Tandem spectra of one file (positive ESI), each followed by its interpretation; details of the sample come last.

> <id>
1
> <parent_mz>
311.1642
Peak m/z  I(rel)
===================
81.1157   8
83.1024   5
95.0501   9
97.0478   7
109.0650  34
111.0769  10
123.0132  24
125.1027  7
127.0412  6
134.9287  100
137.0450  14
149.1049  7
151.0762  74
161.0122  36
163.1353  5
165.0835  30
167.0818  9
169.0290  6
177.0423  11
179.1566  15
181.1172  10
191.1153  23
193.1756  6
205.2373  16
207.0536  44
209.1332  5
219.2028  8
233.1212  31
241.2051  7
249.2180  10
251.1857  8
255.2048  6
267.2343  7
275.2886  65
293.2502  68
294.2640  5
The ion is C20H23O3+. This scan alone may not settle the call. Much of the strong signal is not assigned to this ion. RT 1138 s.

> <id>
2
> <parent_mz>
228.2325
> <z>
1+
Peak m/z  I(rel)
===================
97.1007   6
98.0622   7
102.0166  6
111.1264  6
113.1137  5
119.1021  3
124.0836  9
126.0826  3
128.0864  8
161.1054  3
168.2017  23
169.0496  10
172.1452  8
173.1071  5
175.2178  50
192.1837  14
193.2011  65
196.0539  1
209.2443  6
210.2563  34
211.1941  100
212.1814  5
Ion formula probably C14H30NO+. This scan alone may not settle the call. Much of the strong signal is not assigned to this ion. RT 1103 s.

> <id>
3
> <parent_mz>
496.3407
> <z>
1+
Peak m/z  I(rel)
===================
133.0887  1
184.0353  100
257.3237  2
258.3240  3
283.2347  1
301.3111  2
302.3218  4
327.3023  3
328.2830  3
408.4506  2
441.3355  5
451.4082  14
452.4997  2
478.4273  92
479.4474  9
Ion formula probably C24H51NO7P+. This scan alone may not settle the call. Much of the strong signal is not assigned to this ion. RT 1097 s.

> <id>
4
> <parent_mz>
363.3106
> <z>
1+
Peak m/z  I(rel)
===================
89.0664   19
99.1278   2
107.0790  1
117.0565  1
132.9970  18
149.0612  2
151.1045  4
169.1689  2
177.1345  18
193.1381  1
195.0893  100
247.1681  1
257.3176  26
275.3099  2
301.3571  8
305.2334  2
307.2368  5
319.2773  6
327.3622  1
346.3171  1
The ion is C20H43O5+. This scan alone may not settle the call. Much of the strong signal is not assigned to this ion. RT 1149 s.

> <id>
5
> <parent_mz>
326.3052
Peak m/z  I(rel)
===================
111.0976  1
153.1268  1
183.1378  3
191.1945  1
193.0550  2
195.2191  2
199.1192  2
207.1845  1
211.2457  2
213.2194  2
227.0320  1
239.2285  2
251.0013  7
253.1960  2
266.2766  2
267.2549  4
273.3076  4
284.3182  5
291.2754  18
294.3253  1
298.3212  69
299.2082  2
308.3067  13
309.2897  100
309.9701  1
The ion is C20H40NO2+. Much of the strong signal is not assigned to this ion. RT 1140 s.

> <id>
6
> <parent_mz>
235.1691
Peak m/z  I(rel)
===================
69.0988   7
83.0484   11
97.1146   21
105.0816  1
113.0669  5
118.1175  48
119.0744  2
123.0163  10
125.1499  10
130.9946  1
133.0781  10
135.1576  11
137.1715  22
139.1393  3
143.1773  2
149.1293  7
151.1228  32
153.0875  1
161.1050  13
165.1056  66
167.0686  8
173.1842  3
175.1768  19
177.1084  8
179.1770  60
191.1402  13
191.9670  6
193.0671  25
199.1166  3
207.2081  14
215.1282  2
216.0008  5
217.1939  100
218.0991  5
The ion is C15H23O2+. This scan alone may not settle the call. Much of the strong signal is not assigned to this ion. RT 1130 s.

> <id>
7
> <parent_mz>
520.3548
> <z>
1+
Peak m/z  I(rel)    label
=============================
307.1087  11        C16H20O4P+
363.1718  100       C20H28O4P+ (loss of C10H23N)
419.2346  50        C24H36O4P+ (loss of C6H15N)
475.2969  8         C28H44O4P+ (loss of C2H7N)
C30H51NO4P+; most likely C30H47O4P as [M+NH4]+. No structure assigned. Estimated probability 0.75. RT 1111 s.
Candidates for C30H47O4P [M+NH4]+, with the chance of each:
  39% bis(2,4-ditert-butylphenyl) ethyl phosphate, CCOP(=O)(Oc1ccc(C(C)(C)C)cc1C(C)(C)C)Oc1ccc(C(C)(C)C)cc1C(C)(C)C
  61% other

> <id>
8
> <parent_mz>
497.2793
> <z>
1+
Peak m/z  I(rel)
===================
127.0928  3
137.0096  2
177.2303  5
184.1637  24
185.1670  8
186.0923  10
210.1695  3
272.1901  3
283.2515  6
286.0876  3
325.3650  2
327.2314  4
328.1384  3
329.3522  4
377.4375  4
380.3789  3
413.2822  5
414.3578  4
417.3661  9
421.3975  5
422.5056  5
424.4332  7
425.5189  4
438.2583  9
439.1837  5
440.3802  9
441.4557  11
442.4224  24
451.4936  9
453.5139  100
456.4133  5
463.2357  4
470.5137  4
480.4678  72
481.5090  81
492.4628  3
Ion formula probably C24H41N4O5S+. This scan alone may not settle the call. Much of the strong signal is not assigned to this ion. RT 1125 s.

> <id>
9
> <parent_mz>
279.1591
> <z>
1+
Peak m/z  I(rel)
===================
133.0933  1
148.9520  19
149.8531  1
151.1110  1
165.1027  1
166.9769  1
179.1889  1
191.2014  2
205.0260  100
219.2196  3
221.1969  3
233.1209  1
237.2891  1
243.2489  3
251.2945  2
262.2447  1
The ion is C16H23O4+. This scan alone may not settle the call. Much of the strong signal is not assigned to this ion. RT 1096 s.

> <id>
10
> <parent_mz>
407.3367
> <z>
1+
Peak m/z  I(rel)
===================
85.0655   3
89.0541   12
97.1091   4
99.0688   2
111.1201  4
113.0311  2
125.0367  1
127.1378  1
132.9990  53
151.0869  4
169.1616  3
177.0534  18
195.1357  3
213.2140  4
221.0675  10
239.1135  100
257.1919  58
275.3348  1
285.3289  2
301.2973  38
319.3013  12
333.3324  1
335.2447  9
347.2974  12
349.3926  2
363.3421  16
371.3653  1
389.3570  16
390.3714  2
The ion is C22H47O6+. This scan alone may not settle the call. Much of the strong signal is not assigned to this ion. RT 1137 s.

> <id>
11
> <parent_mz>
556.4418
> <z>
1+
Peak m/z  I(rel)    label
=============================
97.1010   4         C7H13+
99.1168   2
111.1168  4         C8H15+
113.1325  2
117.0910  8         C6H13O2+
131.0704  3
133.0860  100       C6H13O3+
135.1019  2
169.1955  3
175.0967  2
177.1123  32        C8H17O4+
195.1229  1
213.2217  2
221.1387  4         C10H21O5+
239.1492  2
257.2481  7         C16H33O2+
283.1757  2
301.2739  2
327.2021  2
371.2279  5         C16H35O9+ (loss of C12H27N)
415.2845  25
539.4152  2
Tentatively Octaethylene glycol monododecyl ether, CCCCCCCCCCCCOCCOCCOCCOCCOCCOCCOCCOCCO or a related isomer (C28H58O9, [M+NH4]+). Estimated probability 0.59. RT 1081 s.
Candidates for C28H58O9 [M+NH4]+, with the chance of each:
  59% Octaethylene glycol monododecyl ether, CCCCCCCCCCCCOCCOCCOCCOCCOCCOCCOCCOCCO
  41% other

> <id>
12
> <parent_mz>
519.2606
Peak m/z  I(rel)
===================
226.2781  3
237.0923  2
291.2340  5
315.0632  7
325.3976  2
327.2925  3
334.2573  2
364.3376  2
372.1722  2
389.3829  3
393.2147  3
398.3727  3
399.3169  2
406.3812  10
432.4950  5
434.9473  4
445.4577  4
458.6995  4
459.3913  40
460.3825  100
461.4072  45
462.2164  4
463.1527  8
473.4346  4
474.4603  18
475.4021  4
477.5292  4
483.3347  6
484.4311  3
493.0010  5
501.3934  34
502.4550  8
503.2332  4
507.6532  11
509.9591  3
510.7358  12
Ion formula probably C24H40N4NaO5S+. Another ion of the same compound would help confirm this. RT 1116 s.

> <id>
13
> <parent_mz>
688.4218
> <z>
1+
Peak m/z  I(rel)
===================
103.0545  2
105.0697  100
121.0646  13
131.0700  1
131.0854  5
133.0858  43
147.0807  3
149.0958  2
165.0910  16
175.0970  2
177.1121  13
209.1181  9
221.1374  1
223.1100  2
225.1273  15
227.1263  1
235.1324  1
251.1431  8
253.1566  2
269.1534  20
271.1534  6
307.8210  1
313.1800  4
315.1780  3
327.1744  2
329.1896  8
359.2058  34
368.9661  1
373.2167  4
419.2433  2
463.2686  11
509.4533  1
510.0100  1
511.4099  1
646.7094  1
Candidate ion formulas, none certain: C42H58NO7+ 0.20. By mass alone: 133.0858 C6H13O3+, 105.0697 C8H9+. Often a marker: 133.0858 (polyethylene glycol unit); isomers are possible. RT 1092 s.

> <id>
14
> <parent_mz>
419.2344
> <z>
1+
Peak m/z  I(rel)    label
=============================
133.0859  5
195.1231  2
251.0468  35        C12H12O4P+ (loss of C12H24)
307.1093  100       C16H20O4P+ (loss of C8H16)
363.1718  85        C20H28O4P+ (loss of C4H8)
374.2445  1
Tentatively CC(C)(C)c1ccc(OP(=O)(O)Oc2ccccc2C(C)(C)C)c(C(C)(C)C)c1 or a related isomer (C24H35O4P, [M+H]+). Likely class: Organic phosphoric acids and derivatives. Estimated probability 0.50. RT 1110 s.
Candidates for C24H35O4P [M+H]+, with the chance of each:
  11% CC(C)(C)c1ccc(OP(=O)(O)Oc2ccccc2C(C)(C)C)c(C(C)(C)C)c1
  5% CC(C)(C)c1ccc(OP(=O)(O)Oc2ccc(C(C)(C)C)cc2C(C)(C)C)cc1 (in silico)
  84% other

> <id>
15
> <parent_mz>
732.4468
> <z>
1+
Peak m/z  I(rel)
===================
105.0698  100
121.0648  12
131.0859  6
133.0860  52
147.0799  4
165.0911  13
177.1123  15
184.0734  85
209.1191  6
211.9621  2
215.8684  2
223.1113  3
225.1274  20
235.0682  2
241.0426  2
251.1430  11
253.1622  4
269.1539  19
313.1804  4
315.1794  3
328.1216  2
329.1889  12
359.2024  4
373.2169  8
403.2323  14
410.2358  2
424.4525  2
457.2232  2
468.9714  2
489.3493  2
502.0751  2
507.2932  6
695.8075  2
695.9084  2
Candidate ion formulas, none certain: C44H62NO8+ 0.31. By mass alone: 133.0860 C6H13O3+, 131.0859 C10H11+, 121.0648 C8H9O+, 105.0698 C8H9+. Often a marker: 133.0860 (polyethylene glycol unit); isomers are possible. RT 1083 s.

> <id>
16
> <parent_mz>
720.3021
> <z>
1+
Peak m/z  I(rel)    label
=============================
149.0234  70        C8H5O3+
167.0339  2
184.0733  6
199.0755  31        C13H11O2+
217.0861  19        C13H13O3+
235.0965  59        C13H15O4+
253.1075  1
285.1479  2
297.0388  1
303.1593  7         C18H23O4+
383.1126  33        C21H19O7+
385.1273  2
401.1230  45        C21H21O8+
433.1646  5         C26H25O6+
451.1775  2
469.1856  17        C26H29O8+
531.1274  2
537.2487  2
617.2018  34        C34H33O11+ (loss of C5H13NO)
685.2650  1
703.2749  100       C39H43O12+ (loss of NH3)
Ion formula probably C39H46NO12+. Estimated probability 0.69. RT 1155 s.

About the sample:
Organism: Homo sapiens
Mass spectrometer: LTQ Orbitrap Velos
Treatment: mock infection (no virus)
Method: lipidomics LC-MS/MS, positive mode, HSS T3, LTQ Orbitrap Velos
Time: 12 h
Material: primary lung fibroblasts
Study: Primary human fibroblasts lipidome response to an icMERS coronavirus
